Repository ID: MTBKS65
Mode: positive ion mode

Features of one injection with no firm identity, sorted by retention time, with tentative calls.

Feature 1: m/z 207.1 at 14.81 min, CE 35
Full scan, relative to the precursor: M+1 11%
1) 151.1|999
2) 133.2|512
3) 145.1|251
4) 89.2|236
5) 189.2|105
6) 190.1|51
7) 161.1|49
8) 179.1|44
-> Best ion formula, uncertain: C11H15N2O2+. The call may need more than this one scan.

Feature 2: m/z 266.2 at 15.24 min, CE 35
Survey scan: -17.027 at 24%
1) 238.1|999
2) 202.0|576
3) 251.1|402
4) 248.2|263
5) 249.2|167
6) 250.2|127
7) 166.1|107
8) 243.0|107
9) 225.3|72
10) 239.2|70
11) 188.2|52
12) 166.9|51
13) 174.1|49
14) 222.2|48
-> Best ion formula, uncertain: C13H32NO4+. The call may need more than this one scan.

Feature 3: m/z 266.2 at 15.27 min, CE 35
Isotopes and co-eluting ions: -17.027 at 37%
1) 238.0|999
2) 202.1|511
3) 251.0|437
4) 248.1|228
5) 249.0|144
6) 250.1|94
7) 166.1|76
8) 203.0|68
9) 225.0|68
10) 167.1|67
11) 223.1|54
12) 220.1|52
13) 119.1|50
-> Best ion formula, uncertain: C13H32NO4+. The call may need more than this one scan.

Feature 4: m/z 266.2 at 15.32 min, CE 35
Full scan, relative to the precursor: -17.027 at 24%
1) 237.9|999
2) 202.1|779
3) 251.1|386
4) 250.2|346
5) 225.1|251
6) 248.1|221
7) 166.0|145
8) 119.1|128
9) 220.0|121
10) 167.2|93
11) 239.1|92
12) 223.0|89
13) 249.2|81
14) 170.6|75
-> Best ion formula, uncertain: C13H32NO4+. The call may need more than this one scan.

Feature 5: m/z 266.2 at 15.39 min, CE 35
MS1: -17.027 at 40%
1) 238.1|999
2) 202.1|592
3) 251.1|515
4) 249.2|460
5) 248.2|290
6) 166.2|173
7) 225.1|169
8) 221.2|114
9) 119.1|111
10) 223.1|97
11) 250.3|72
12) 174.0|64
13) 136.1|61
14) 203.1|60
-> Best ion formula, uncertain: C13H32NO4+. The call may need more than this one scan.

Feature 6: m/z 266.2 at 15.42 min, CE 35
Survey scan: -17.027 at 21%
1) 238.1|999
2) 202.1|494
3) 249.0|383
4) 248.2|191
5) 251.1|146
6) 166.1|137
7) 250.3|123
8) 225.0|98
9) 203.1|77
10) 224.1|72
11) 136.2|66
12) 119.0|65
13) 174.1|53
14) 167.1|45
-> Best ion formula, uncertain: C13H32NO4+. The call may need more than this one scan.

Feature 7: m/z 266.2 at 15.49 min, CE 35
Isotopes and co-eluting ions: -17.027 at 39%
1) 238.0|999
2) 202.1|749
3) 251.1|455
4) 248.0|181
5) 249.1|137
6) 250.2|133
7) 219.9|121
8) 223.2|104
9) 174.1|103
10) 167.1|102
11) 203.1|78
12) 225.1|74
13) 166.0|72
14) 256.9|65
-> Best ion formula, uncertain: C13H32NO4+. The call may need more than this one scan.

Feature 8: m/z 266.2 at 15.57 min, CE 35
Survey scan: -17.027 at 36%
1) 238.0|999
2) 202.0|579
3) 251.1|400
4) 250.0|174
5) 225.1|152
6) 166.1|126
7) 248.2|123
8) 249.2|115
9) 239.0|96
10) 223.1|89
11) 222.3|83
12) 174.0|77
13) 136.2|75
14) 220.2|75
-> Best ion formula, uncertain: C13H32NO4+. The call may need more than this one scan.

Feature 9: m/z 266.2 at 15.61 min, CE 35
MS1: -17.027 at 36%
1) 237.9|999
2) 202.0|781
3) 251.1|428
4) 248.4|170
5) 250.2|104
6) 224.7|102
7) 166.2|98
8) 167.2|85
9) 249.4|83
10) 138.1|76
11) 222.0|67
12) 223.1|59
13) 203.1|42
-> Best ion formula, uncertain: C13H32NO4+. The call may need more than this one scan.

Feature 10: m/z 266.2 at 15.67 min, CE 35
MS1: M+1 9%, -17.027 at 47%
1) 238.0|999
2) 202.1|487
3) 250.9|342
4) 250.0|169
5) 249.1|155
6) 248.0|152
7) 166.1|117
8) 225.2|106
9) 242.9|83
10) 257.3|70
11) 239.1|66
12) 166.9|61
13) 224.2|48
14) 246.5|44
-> Best ion formula, uncertain: C13H32NO4+. The call may need more than this one scan.

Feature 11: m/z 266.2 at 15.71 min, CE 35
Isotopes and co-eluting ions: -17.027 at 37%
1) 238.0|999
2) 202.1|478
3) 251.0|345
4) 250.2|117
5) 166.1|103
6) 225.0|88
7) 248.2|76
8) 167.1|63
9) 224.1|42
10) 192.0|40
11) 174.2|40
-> Best ion formula, uncertain: C13H32NO4+. The call may need more than this one scan.

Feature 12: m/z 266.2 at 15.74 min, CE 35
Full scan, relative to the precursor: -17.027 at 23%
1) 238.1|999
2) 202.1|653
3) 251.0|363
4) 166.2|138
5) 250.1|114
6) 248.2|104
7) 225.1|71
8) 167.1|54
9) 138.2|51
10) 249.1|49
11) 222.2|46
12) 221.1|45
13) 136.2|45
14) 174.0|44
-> Best ion formula, uncertain: C13H32NO4+. The call may need more than this one scan.

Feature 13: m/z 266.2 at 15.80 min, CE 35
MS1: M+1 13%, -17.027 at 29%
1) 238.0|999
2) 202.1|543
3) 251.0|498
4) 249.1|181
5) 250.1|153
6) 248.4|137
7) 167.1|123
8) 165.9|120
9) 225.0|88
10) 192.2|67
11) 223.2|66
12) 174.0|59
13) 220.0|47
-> Best ion formula, uncertain: C13H32NO4+. The call may need more than this one scan.

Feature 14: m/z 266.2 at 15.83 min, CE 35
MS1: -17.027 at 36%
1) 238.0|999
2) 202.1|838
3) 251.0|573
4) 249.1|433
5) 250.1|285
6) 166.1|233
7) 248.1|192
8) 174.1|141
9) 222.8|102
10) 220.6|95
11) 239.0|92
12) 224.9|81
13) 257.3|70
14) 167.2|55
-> Best ion formula, uncertain: C13H32NO4+. The call may need more than this one scan.

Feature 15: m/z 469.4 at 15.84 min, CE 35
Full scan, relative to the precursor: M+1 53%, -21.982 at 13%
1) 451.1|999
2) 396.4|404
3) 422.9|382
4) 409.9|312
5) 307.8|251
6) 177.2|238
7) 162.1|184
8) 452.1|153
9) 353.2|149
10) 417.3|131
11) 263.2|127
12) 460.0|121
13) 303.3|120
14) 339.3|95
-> Best ion formula, uncertain: C27H49O6+. The call may need more than this one scan.

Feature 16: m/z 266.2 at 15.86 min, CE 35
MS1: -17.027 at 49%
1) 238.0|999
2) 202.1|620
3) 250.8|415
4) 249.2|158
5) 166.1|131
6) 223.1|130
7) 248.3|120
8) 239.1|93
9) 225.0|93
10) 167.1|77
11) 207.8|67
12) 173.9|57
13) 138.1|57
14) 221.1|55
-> Best ion formula, uncertain: C13H32NO4+. The call may need more than this one scan.

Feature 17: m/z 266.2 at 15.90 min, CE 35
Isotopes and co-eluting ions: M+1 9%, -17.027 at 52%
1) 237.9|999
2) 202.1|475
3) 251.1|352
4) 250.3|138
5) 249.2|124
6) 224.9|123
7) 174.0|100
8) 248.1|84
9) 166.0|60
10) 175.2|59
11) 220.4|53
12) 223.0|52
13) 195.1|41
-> Best ion formula, uncertain: C13H32NO4+. The call may need more than this one scan.

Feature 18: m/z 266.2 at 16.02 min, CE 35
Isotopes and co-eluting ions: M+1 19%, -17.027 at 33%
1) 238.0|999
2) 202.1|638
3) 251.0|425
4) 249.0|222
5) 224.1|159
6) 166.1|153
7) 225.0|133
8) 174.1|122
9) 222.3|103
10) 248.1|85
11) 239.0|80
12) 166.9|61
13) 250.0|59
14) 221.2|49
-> Best ion formula, uncertain: C13H32NO4+. The call may need more than this one scan.

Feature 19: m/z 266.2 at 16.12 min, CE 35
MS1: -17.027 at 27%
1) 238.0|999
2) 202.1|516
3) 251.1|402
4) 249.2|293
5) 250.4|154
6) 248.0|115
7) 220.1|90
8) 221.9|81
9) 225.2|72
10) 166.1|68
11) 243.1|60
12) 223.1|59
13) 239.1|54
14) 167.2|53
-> Best ion formula, uncertain: C13H32NO4+. The call may need more than this one scan.

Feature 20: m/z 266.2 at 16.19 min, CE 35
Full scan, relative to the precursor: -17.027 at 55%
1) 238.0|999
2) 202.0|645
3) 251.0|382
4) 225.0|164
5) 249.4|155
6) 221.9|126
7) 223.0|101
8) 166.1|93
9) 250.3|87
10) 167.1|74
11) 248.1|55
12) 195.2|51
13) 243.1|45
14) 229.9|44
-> Best ion formula, uncertain: C13H32NO4+. The call may need more than this one scan.

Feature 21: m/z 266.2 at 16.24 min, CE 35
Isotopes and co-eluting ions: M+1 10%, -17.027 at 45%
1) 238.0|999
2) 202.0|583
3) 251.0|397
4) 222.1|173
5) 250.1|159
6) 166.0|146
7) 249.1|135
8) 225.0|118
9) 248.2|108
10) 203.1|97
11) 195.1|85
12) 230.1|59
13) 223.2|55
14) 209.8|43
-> Best ion formula, uncertain: C13H32NO4+. The call may need more than this one scan.

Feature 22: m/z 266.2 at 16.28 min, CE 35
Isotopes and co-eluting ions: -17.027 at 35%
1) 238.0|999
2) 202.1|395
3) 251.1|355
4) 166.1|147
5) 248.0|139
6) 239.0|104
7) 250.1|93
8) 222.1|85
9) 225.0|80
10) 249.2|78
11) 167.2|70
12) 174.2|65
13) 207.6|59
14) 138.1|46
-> Best ion formula, uncertain: C13H32NO4+. The call may need more than this one scan.

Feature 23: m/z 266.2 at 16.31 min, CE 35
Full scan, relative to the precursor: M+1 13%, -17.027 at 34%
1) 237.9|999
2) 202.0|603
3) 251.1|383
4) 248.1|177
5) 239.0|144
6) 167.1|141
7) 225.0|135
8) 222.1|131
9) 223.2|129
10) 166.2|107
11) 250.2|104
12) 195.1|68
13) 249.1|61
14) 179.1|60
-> Best ion formula, uncertain: C13H32NO4+. The call may need more than this one scan.

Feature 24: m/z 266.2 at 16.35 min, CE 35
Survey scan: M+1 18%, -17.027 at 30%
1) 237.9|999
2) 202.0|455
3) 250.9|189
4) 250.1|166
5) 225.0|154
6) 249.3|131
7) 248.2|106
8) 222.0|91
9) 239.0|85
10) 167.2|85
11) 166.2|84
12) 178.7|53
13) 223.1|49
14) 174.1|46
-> Best ion formula, uncertain: C13H32NO4+. The call may need more than this one scan.

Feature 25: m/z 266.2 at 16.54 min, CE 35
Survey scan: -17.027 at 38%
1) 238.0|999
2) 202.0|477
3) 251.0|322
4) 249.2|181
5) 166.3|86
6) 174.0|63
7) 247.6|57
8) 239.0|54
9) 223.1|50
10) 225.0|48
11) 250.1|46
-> Best ion formula, uncertain: C13H32NO4+. The call may need more than this one scan.

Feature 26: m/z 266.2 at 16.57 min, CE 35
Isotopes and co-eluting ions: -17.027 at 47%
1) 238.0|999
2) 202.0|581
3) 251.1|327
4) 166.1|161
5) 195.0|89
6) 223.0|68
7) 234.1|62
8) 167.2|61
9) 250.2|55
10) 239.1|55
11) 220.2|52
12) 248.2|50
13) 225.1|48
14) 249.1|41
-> Best ion formula, uncertain: C13H32NO4+. The call may need more than this one scan.

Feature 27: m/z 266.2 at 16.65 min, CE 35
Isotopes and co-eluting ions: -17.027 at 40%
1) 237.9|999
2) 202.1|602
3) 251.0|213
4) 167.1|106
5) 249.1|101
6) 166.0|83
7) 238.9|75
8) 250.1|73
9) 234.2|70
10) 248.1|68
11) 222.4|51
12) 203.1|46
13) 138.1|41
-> Best ion formula, uncertain: C13H32NO4+. The call may need more than this one scan.

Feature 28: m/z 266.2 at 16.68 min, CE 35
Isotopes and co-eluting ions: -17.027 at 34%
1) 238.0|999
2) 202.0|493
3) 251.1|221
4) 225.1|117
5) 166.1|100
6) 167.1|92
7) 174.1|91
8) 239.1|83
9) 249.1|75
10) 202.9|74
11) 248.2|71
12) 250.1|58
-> Best ion formula, uncertain: C13H32NO4+. The call may need more than this one scan.

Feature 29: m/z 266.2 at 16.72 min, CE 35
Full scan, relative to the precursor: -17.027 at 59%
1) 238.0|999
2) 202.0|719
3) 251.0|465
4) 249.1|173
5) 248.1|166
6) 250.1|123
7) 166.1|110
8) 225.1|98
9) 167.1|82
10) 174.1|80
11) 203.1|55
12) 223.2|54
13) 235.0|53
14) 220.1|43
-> Best ion formula, uncertain: C13H32NO4+. The call may need more than this one scan.
